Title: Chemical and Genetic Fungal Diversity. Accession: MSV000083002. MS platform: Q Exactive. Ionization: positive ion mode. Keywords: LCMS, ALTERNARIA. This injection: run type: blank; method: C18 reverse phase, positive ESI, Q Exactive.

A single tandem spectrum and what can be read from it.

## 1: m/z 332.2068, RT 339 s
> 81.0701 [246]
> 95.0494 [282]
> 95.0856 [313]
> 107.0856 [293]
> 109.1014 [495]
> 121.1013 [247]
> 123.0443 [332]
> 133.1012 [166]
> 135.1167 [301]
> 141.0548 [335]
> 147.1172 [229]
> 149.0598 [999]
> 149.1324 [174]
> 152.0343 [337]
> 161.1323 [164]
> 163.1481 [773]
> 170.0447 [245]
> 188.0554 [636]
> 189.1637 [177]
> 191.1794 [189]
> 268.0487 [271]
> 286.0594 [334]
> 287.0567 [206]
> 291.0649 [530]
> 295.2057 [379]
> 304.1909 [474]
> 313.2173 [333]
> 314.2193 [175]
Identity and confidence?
Tentative composition C16H30NO6+. The call may need more than this one scan. (p = 0.56)
